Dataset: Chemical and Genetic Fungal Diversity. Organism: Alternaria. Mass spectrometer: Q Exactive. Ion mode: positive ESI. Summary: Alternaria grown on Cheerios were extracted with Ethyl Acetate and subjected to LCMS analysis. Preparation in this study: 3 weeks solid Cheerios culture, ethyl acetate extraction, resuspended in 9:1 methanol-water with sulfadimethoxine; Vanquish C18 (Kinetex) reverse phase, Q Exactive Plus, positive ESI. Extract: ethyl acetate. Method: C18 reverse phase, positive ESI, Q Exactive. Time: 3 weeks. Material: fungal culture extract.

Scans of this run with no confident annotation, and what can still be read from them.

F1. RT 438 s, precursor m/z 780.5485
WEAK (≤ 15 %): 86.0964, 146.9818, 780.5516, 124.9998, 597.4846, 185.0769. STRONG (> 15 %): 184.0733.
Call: Tentative composition C42H80NNaO8P+. This scan alone may not settle the call.
Peak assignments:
  780.5516 C42H80NNaO8P+ precursor
  146.9818 C2H5NaO4P+
  86.0964 C5H12N+

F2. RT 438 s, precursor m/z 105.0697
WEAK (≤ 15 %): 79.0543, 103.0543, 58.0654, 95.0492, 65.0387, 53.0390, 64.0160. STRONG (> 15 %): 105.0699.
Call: Ion formula C8H9+; adduct and structure open.

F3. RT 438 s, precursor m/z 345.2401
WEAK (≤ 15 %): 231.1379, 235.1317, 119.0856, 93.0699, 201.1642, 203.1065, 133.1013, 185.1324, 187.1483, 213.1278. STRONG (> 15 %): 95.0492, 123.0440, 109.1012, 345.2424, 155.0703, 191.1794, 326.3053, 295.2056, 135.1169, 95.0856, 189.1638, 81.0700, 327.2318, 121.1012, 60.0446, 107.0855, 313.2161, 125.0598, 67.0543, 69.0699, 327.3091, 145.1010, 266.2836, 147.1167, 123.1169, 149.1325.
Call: Small ions: 155.0703 C8H11O3+, 149.1325 C11H17+, 147.1167 C11H15+, 145.1010 C11H13+, 135.1169 C10H15+, 133.1013 C10H13+, 125.0598 C7H9O2+, 123.1169 C9H15+, 123.0440 C7H7O2+, 121.1012 C9H13+, 119.0856 C9H11+, 109.1012 C8H13+, 107.0855 C8H11+, 95.0856 C7H11+, 95.0492 C6H7O+, 93.0699 C7H9+, 81.0700 C6H9+, 69.0699 C5H9+, 67.0543 C5H7+, 60.0446 C2H6NO+.

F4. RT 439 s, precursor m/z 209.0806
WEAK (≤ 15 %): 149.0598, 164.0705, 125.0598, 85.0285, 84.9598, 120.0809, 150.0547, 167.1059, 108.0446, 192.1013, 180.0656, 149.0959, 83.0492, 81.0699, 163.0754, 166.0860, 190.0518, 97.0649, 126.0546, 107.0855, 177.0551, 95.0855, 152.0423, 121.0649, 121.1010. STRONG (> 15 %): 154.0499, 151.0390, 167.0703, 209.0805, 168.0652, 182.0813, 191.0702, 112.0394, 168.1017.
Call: Likely formula C11H12O4 ([M+H]+, ion C11H13O4+).

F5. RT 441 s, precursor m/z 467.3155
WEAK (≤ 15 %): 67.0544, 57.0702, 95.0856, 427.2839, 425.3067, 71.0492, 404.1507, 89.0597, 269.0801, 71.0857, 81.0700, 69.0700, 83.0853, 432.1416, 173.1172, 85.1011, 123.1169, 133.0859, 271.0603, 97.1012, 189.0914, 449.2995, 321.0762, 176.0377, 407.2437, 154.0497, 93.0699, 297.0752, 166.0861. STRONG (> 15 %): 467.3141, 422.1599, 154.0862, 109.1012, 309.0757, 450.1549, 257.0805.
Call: Tentative composition C28H44NaO4+.

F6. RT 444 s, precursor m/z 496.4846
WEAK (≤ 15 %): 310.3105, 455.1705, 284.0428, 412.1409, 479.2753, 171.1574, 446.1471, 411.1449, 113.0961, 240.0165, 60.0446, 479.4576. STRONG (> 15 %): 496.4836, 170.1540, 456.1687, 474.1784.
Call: Small ions: 170.1540 C10H20NO+. Tentative formulas, best first: C30H62N3O2+ 0.12.

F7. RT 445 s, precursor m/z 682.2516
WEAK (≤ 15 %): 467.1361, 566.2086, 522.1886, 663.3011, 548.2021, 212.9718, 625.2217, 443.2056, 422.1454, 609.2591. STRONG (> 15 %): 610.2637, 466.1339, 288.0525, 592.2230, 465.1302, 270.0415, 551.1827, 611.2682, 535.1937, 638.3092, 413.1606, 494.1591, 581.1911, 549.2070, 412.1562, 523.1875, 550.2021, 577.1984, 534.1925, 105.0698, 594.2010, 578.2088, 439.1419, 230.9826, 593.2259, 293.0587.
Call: Small ions: 105.0698 C8H9+.

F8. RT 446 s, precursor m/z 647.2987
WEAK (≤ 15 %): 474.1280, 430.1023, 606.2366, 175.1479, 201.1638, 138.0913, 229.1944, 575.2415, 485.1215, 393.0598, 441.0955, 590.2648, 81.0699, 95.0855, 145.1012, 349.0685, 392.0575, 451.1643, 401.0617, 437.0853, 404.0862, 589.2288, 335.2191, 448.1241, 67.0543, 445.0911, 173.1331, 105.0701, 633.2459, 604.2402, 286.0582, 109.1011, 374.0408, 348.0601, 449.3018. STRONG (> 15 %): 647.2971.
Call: Ion formula C39H44NaO7+; adduct and structure open. Another ion of the same compound would help confirm this.
